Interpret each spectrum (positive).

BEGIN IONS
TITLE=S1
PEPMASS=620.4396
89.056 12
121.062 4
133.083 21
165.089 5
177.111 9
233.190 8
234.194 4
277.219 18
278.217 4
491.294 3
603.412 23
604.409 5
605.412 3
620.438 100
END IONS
C32H62NO10+; most likely C32H58O10 as [M+NH4]+. No structure assigned. RT = 10.4 min

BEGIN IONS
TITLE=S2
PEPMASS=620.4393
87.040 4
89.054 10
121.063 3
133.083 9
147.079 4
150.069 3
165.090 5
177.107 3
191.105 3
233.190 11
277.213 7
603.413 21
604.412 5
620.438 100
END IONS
Tentatively Igepal CA, CC(C)(C)CC(C)(C)c1ccc(OCCOCCOCCOCCOCCOCCOCCOCCOCCO)cc1 (C32H58O10, [M+NH4]+). Class: Benzene and substituted derivatives. A better scan would help confirm this. RT = 10.4 min.
Candidates for C32H58O10 [M+NH4]+, with the chance of each: Igepal CA, CC(C)(C)CC(C)(C)c1ccc(OCCOCCOCCOCCOCCOCCOCCOCCOCCO)cc1, p=0.54; CCCCCCCCc1ccc(OCCOCCOCCOCCOCCOCCOCCOCCOCCO)cc1, p=0.12; not listed, p=0.34
Assigned peaks: 147.079: C10H11O+; 191.105: C12H15O2+; 277.213: C18H29O2+; 603.413: C32H59O10+ (NH3 lost); 620.438: C32H62NO10+ (precursor)

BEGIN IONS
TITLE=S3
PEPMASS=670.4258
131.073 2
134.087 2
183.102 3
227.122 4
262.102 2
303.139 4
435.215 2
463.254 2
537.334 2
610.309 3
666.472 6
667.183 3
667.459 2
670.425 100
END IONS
Unassigned. RT = 10.4 min

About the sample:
Organism or sample type: Citrus sinensis
Acquired on: maXis 4G
Study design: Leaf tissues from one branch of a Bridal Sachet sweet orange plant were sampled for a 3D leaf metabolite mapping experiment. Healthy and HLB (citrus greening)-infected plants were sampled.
Extract: ethanol (100%)
Material: leaf
Data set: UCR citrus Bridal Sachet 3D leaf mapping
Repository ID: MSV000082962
